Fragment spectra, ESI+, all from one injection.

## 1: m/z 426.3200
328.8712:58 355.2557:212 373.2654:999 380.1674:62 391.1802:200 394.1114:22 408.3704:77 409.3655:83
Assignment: Best ion formula, uncertain: C24H44NO5+. Much of the strong signal is not assigned to this ion. Retention time: 3.0 min.

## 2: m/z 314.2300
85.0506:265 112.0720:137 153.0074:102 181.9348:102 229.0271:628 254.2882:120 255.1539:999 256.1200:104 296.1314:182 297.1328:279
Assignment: Composition C17H32NO4+; not identified further. This scan alone may not settle the call. Much of the strong signal is not assigned to this ion. Retention time: 3.3 min.

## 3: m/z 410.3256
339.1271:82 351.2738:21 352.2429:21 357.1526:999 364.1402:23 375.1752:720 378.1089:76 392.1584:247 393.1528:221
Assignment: Best ion formula, uncertain: C24H44NO4+. This scan alone may not settle the call. Much of the strong signal is not assigned to this ion. Retention time: 3.7 min.

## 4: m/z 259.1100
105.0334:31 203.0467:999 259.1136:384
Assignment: Best ion formula, uncertain: C19H15O+. This scan alone may not settle the call. Retention time: 6.2 min.

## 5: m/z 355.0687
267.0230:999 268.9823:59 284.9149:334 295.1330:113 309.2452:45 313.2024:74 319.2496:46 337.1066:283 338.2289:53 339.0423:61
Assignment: Reads as siloxane background ion. This scan alone may not settle the call. Estimated probability 0.93. Retention time: 9.5 min.

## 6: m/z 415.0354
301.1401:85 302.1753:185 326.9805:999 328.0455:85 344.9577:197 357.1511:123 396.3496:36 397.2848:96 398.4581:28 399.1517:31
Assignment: Reads as inorganic or metal-containing ion. This scan alone may not settle the call. Estimated probability 0.78. Retention time: 11.2 min.

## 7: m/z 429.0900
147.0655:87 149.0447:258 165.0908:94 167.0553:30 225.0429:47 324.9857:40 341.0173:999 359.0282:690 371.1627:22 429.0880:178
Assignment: Reads as siloxane background ion. Estimated probability 0.95. Retention time: 12.6 min.

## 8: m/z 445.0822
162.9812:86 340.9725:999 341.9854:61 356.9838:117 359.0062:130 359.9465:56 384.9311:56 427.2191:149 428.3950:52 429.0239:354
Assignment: Reads as siloxane background ion. This scan alone may not settle the call. Estimated probability 0.93. Retention time: 12.8 min.

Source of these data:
Organism: Homo sapiens
Instrument: LTQ Velos ETD
Sample: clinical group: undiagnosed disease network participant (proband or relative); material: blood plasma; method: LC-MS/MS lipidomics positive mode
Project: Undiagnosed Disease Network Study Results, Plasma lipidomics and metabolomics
